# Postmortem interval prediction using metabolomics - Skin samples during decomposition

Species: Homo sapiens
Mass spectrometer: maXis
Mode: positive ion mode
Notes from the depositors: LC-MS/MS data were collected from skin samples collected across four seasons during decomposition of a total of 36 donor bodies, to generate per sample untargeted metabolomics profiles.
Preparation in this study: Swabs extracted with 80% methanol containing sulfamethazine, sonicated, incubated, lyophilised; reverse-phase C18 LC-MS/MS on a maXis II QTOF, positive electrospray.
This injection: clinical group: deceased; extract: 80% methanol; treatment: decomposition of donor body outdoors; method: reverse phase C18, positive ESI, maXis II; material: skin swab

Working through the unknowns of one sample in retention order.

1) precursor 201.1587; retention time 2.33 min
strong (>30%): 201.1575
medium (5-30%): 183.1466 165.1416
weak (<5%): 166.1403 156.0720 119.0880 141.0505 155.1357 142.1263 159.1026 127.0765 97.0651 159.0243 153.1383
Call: Ion formula probably C10H21N2O2+. The call may need more than this one scan.

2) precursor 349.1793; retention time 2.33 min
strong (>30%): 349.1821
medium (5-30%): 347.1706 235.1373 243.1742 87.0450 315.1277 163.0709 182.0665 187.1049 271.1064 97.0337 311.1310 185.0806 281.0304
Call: Ion formula probably C14H30NaO8+. Another ion of the same compound would help confirm this.

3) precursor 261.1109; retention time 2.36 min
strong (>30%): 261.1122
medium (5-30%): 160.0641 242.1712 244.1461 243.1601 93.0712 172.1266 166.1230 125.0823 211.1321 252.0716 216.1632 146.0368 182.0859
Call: Ion formula probably C13H18NaO4+. Another ion of the same compound would help confirm this.

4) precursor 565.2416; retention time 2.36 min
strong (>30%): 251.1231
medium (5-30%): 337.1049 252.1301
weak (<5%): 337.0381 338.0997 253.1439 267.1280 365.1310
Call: Ion formula probably C30H38NaO9+.
Assigned peaks: 251.1231: C12H20NaO4+

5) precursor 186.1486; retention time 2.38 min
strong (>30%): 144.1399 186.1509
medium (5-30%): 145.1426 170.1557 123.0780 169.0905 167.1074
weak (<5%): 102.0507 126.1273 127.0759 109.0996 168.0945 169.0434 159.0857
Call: C10H20NO2+; most likely C10H19NO2 as [M+H]+. No structure assigned. A better scan would help confirm this.
Assigned peaks: 186.1509: C10H20NO2+ (precursor); 144.1399: C8H18NO+ loss of C2H2O; 126.1273: C8H16N+ loss of C2H4O2

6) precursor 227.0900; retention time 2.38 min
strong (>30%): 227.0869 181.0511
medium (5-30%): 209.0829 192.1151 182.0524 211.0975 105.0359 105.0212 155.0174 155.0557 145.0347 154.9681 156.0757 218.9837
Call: Candidate ion formulas, none certain: C11H15O5+, score 0.77. The first would be C11H14O5 as [M+H]+. If C11H15O5+: main product ions: 209.0829 C11H13O4+, 181.0511 C9H9O4+.

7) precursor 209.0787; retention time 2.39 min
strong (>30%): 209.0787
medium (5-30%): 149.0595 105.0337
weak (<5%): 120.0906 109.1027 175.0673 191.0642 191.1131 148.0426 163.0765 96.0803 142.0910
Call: Ion formula probably C11H13O4+. A better scan would help confirm this.
Possible structures for C11H12O4 [M+H]+ (probability): 3,3-dimethoxy-1-phenylpropane-1,2-dione, COC(OC)C(=O)C(=O)c1ccccc1 (0.20); other (0.80)
Assigned peaks: 209.0787: C11H13O4+ (precursor); 163.0765: C10H11O2+ loss of CH2O2; 149.0595: C9H9O2+ loss of C2H4O2; 109.1027: C8H13+ loss of C3O4; 105.0337: C7H5O+ loss of C4H8O3

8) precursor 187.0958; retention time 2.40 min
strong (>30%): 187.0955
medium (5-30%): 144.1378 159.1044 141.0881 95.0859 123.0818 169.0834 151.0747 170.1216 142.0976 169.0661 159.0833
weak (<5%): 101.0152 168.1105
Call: The ion is C9H15O4+. A better scan would help confirm this.

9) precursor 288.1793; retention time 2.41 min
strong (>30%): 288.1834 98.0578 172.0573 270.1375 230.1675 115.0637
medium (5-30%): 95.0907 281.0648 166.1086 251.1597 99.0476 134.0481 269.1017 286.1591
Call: Ion formula probably C14H26NO5+. A better scan would help confirm this.

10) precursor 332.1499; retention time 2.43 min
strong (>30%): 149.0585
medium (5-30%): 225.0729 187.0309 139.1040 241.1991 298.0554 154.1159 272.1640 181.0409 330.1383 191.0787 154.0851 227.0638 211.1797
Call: Ion formula probably C18H22NO5+.
Assigned peaks: 154.0851: C8H12NO2+ loss of C10H10O3; 149.0585: C9H9O2+ loss of C9H13NO3

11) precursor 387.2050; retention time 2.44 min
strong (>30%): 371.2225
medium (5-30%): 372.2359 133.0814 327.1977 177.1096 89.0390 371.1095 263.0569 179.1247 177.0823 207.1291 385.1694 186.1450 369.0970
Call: Ion formula probably C19H31O8+. A better scan would help confirm this. Much of the strong signal is not assigned to this ion.

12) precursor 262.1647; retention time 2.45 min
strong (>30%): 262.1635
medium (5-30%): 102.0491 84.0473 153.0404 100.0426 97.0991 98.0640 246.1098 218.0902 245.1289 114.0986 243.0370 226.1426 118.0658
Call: Ion formula probably C12H24NO5+. A better scan would help confirm this.

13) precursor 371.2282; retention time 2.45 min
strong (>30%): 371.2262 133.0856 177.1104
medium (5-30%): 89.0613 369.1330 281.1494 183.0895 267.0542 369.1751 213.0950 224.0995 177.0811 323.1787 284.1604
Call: The ion is C16H35O9+. A better scan would help confirm this.

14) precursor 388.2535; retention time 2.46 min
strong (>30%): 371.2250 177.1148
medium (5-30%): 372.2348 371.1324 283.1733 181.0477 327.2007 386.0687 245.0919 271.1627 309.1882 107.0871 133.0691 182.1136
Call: The ion is C16H38NO9+. Likely class: Organooxygen compounds. A better scan would help confirm this.
Assigned peaks: 371.2250: C16H35O9+ loss of NH3; 327.2007: C14H31O8+ loss of C2H7NO; 309.1882: C14H29O7+ loss of C2H9NO2; 283.1733: C12H27O7+ loss of C4H11NO2; 181.0477: C9H9O4+; 107.0871: C8H11+

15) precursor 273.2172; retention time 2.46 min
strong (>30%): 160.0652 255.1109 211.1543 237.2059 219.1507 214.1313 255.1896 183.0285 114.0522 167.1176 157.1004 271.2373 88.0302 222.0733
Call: Unassigned.
